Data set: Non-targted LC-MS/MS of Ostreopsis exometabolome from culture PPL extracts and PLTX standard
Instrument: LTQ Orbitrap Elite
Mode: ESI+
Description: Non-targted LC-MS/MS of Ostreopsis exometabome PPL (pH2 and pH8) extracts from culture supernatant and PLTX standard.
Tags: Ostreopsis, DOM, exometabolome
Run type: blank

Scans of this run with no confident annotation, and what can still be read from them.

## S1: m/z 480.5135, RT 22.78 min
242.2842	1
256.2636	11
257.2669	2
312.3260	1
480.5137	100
[M+H]+ of C32H65NO; a weak lead is N-hexadecylhexadecanamide, CCCCCCCCCCCCCCCCNC(=O)CCCCCCCCCCCCCCC or something close to it. Class: Fatty Acyls. Confidence 0.69.
Assigned peaks: 480.5137 C32H66NO+ (precursor) | 312.3260 C20H42NO+ | 256.2636 C16H34NO+ | 242.2842 C16H36N+
Ranked candidates for C32H65NO [M+H]+: N-hexadecylhexadecanamide, CCCCCCCCCCCCCCCCNC(=O)CCCCCCCCCCCCCCC 0.69 | N-dodecylicosanamide, CCCCCCCCCCCCCCCCCCCC(=O)NCCCCCCCCCCCC 0.05 | not listed 0.26

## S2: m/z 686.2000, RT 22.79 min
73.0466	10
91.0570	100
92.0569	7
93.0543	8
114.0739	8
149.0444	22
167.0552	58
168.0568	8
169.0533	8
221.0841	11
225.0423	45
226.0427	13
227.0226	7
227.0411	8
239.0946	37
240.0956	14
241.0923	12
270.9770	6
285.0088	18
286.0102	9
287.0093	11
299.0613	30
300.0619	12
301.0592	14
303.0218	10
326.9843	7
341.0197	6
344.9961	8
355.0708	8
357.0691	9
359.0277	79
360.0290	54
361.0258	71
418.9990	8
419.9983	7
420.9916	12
Small ions: 149.0444 C5H9O5+, 93.0543 C3H9O3+. Formula: undetermined. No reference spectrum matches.

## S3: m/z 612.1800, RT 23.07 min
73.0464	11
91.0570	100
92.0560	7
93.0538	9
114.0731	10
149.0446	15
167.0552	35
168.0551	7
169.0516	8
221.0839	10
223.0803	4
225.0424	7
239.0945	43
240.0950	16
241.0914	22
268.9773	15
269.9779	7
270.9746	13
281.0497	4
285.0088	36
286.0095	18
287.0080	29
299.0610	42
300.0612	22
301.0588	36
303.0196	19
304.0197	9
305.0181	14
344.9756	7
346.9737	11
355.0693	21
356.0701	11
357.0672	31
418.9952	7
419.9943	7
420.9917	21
Small ions: 168.0551 C10H6N3+, 93.0538 C3H9O3+. Formula: undetermined. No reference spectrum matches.

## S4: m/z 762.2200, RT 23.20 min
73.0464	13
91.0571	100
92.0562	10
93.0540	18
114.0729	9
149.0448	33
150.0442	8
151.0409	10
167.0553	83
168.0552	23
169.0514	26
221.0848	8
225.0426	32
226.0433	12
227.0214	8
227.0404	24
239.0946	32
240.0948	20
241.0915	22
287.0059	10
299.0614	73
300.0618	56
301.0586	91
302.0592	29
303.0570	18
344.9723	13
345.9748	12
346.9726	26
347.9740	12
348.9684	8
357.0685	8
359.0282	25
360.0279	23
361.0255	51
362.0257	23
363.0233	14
Small ions: 168.0552 C10H6N3+, 93.0540 C3H9O3+. Formula: undetermined. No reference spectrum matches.

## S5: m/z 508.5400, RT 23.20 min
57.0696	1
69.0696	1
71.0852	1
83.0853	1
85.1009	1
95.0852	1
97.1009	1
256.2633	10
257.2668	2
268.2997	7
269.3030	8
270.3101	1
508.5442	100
Small ions: 97.1009 C7H13+, 95.0852 C7H11+, 85.1009 C6H13+, 83.0853 C6H11+, 71.0852 C5H11+, 69.0696 C5H9+, 57.0696 C4H9+. Formula: undetermined. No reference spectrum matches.

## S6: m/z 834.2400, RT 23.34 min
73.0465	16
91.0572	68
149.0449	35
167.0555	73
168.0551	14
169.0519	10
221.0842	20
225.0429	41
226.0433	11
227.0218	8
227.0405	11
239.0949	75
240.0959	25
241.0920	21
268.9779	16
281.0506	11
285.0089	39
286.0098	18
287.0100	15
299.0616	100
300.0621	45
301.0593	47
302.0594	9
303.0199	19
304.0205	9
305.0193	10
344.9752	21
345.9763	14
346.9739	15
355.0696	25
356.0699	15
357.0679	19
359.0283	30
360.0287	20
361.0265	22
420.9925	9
Small ions: 168.0551 C10H6N3+. Formula: undetermined. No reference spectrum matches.

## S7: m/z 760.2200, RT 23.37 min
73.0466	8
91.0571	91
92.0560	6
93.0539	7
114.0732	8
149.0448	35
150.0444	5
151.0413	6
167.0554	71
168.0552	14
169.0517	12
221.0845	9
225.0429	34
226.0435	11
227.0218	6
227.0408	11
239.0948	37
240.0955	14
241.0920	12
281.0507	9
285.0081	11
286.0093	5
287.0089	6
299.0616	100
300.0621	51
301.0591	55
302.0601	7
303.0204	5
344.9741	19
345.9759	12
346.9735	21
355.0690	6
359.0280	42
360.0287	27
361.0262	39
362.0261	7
Reads as siloxane background ion. Confidence 0.95.

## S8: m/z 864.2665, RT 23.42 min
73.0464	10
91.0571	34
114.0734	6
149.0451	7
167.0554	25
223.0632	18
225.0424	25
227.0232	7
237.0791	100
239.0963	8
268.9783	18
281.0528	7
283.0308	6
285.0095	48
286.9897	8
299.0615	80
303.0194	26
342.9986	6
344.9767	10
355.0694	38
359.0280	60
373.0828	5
Reads as siloxane background ion. Confidence 0.95.

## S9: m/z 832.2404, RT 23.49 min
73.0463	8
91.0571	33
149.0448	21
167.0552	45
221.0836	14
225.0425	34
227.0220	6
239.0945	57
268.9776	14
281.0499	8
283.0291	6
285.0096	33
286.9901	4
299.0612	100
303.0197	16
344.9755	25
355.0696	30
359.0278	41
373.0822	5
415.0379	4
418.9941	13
Reads as siloxane background ion. Confidence 0.95.

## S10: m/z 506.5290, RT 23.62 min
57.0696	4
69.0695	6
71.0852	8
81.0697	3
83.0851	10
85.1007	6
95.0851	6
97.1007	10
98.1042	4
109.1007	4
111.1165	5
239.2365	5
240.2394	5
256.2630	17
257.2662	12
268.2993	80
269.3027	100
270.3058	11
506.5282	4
Ion formula C34H68NO+; adduct and structure open. Much of the strong signal is not assigned to this ion.

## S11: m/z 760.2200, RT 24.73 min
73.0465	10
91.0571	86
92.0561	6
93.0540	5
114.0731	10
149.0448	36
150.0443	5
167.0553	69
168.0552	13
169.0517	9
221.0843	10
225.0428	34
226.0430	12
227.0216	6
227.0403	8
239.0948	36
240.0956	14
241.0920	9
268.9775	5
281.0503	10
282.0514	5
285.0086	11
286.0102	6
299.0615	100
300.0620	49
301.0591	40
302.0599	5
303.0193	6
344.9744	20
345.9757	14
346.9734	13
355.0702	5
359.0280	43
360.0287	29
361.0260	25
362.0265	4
Reads as siloxane background ion. Confidence 0.95.

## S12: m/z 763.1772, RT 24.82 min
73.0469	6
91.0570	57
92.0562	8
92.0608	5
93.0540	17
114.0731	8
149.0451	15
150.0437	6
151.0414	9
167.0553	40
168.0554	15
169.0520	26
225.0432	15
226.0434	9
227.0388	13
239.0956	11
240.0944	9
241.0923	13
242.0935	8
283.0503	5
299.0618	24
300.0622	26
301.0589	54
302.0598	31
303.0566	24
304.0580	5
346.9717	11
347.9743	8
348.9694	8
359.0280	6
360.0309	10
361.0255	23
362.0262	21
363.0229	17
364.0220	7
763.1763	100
Small ions: 168.0554 C10H6N3+, 93.0540 C3H9O3+. Formula: undetermined. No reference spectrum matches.

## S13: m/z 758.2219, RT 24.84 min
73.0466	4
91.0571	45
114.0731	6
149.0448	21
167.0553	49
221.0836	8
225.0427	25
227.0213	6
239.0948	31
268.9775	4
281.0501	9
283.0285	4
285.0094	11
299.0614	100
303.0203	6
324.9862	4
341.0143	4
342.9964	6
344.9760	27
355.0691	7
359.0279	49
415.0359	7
Reads as siloxane background ion. Confidence 0.95.

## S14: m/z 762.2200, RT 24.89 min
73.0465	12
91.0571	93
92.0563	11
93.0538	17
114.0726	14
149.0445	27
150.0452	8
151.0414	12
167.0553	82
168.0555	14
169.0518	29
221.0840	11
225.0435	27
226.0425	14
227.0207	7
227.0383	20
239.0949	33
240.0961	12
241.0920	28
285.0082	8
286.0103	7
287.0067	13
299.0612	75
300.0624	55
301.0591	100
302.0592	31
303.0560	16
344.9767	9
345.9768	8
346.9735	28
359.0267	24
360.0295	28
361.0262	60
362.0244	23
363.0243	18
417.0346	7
Small ions: 168.0555 C10H6N3+, 93.0538 C3H9O3+. Formula: undetermined. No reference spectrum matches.

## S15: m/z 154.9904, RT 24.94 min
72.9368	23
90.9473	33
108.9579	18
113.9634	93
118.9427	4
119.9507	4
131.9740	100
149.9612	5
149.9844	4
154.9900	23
Reads as inorganic or metal-containing ion. Confidence 0.80.

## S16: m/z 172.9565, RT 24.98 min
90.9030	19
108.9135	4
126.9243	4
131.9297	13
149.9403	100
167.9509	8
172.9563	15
Reads as inorganic or metal-containing ion. Confidence 0.80.
